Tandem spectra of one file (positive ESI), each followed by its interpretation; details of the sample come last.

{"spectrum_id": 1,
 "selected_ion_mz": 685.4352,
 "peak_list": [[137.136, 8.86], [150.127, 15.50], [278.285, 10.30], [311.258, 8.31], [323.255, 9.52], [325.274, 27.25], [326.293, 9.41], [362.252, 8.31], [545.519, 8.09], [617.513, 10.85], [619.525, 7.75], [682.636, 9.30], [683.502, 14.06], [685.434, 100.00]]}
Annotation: Ion formula probably C42H63NaO4P+. Another ion of the same compound would help confirm this. tR 13.4 min.

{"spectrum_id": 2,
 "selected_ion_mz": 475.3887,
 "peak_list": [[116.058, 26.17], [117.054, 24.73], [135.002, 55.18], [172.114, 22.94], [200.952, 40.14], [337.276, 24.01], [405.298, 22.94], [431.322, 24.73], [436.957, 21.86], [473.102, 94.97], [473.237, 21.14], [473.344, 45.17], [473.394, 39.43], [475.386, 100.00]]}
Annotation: Fragments with one fitting formula: 117.054 C5H9O3+. tR 13.4 min.

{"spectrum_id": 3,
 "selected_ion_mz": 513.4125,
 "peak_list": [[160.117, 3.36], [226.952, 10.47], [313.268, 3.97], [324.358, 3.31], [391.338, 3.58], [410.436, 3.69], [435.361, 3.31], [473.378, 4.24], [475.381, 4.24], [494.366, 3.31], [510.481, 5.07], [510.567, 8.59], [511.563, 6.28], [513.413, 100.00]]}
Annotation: Mass differences fit C6H6 to 435.361. tR 13.4 min.

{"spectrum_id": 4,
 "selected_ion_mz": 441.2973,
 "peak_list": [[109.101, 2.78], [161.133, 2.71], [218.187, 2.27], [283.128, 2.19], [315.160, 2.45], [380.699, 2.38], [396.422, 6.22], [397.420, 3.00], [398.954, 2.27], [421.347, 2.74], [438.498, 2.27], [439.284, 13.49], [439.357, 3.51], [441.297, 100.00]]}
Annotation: Ion formula probably C26H42NaO4+. Another ion of the same compound would help confirm this. tR 13.5 min.

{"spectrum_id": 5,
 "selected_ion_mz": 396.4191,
 "peak_list": [[129.143, 2.98], [130.158, 14.34, "C8H20N+"], [135.003, 3.43], [139.126, 2.78], [159.966, 2.47], [172.172, 2.93], [184.078, 2.73], [284.296, 4.90, "C18H38NO+ loss of C8H16"], [340.356, 25.71, "C22H46NO+ loss of C4H8"], [341.355, 3.23], [357.155, 2.42], [380.358, 2.93], [394.189, 3.13], [396.420, 100.00, "C26H54NO+ (precursor)"]]}
Annotation: Ion formula probably C26H54NO+. This scan alone may not settle the call. tR 13.5 min.
Possible structures for C26H53NO [M+H]+ (probability): N,N-dibutyloctadecanamide, CCCCCCCCCCCCCCCCCC(=O)N(CCCC)CCCC 14% | something else 86%

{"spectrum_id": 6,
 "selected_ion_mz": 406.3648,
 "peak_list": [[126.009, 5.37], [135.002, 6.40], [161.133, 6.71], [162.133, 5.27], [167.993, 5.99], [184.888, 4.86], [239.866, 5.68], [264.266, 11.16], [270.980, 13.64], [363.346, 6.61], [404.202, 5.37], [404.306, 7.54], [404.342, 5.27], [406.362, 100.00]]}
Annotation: Ion formula probably C24H49NNaO2+. Another ion of the same compound would help confirm this. tR 13.5 min.

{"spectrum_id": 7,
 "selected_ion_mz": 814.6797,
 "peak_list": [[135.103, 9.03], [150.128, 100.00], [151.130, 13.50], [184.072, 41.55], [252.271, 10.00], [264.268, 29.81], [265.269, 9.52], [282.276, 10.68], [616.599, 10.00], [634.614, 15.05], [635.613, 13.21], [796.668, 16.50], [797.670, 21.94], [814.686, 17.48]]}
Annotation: Mass differences fit H2O to 796.668, C6H12O6 to 634.614. tR 13.7 min.

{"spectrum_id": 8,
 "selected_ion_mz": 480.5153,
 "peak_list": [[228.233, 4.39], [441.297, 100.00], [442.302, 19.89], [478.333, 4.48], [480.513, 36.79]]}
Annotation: Ion formula probably C32H66NO+. Some main peaks are unassigned, so the spectrum may be mixed. tR 13.7 min.

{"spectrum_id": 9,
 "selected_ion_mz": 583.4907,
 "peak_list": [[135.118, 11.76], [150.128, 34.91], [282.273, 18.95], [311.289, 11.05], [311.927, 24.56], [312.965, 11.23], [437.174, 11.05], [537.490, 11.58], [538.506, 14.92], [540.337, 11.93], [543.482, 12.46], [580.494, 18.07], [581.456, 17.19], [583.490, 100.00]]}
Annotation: Fragments with one fitting formula: 150.128 C10H16N+, 135.118 C10H15+. tR 13.8 min.

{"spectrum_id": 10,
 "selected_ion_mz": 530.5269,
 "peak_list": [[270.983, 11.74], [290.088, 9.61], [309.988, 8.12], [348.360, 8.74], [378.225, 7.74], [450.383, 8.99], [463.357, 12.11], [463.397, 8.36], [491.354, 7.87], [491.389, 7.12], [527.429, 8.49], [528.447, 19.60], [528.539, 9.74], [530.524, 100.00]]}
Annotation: Ion formula probably C34H69NNaO+. Another ion of the same compound would help confirm this. tR 14.0 min.

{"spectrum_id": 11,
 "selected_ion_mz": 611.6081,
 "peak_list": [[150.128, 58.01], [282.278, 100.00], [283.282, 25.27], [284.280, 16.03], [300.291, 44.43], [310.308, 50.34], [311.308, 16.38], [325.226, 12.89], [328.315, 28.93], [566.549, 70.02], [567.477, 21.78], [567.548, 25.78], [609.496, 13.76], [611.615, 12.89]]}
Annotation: Mass differences fit C2H7N to 566.549. Fragments with one fitting formula: 150.128 C10H16N+. Formula candidates: C38H79N2O3+ (score 0.14, explains 76%). tR 14.0 min.

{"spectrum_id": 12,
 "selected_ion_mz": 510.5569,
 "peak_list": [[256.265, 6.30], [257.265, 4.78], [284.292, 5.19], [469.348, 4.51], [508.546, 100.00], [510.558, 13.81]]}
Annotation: Ion formula C34H72NO+; adduct and structure open. This scan alone may not settle the call. tR 14.2 min.

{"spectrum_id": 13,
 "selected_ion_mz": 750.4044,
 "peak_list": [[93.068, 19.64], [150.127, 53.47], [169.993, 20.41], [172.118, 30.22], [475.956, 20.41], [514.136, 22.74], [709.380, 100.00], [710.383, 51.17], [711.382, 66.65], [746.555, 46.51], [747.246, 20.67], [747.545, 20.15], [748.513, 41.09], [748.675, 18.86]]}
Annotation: Formula candidates: C46H56NO8+ (score 0.16, explains 50%). tR 14.3 min.

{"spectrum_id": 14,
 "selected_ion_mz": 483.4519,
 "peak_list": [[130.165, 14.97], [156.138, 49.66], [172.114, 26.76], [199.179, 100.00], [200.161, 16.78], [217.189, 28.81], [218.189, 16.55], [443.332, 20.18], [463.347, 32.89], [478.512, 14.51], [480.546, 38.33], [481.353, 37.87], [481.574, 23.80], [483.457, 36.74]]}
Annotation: Ion formula C29H59N2O3+; adduct and structure open. This scan alone may not settle the call. Some main peaks are unassigned, so the spectrum may be mixed. tR 14.4 min.

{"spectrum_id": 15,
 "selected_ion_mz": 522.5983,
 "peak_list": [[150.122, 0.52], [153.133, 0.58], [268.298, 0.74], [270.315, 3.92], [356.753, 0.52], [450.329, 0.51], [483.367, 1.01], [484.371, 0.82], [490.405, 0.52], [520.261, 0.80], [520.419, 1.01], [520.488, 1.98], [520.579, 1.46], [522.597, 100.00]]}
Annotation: Ion formula probably C36H76N+. tR 14.4 min.

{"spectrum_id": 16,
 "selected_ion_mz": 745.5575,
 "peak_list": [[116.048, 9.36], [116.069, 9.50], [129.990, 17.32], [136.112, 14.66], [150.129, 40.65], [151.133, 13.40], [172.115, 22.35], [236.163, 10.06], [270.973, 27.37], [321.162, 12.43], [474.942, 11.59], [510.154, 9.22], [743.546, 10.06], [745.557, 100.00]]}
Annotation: Fragments with one fitting formula: 150.129 C10H16N+, 116.069 C5H10NO2+. tR 14.4 min.

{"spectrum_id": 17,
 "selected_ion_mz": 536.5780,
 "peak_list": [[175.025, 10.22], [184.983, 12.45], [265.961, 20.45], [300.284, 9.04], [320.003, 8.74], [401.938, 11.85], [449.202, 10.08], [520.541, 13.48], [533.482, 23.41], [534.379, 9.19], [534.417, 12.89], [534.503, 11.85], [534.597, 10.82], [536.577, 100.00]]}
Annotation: Ion formula probably C36H74NO+. This scan alone may not settle the call. tR 14.4 min.

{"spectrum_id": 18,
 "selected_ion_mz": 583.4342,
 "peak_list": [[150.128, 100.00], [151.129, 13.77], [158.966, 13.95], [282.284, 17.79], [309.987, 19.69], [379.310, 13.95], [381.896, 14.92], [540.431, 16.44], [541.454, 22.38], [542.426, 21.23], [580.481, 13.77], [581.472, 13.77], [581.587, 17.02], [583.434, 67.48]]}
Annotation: Fragments with one fitting formula: 150.128 C10H16N+. tR 14.4 min.

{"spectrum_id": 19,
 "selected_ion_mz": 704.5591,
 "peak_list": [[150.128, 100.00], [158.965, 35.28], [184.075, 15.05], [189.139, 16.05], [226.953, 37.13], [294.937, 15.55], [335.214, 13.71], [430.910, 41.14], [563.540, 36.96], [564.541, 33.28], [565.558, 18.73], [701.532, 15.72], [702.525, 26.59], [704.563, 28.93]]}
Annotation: Ion formula probably C39H79NO7P+. This scan alone may not settle the call. tR 14.5 min.

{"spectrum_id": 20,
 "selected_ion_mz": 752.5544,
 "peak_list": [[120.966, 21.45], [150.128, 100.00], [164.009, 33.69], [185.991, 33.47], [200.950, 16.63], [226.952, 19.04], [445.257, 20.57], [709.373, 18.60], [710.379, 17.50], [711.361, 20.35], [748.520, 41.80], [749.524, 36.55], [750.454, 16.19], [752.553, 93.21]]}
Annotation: Ion formula probably C41H80NNaO7P+. Another ion of the same compound would help confirm this. tR 14.5 min.

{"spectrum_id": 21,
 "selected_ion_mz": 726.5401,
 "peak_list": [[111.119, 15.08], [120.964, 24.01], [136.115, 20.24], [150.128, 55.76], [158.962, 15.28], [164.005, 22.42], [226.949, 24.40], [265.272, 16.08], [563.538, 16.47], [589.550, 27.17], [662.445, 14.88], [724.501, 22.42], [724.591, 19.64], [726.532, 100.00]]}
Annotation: Ion formula probably C39H78NNaO7P+. Another ion of the same compound would help confirm this. tR 14.5 min.

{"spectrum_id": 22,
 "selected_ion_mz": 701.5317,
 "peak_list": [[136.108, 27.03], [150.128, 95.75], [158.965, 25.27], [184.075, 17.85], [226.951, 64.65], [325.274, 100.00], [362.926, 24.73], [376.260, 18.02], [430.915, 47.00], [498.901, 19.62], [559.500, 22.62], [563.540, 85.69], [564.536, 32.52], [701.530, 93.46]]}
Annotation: Unknown. tR 14.5 min.

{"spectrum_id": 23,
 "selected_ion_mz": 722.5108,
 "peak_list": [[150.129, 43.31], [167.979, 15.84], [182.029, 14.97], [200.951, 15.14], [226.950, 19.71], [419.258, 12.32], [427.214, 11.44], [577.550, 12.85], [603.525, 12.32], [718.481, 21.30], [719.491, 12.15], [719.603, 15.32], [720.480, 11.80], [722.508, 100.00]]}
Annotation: Fragments with one fitting formula: 150.129 C10H16N+. tR 14.5 min.

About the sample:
Species: Streptococcus vestibularis
Acquired on: maXis
Material: biofilm extract
Title: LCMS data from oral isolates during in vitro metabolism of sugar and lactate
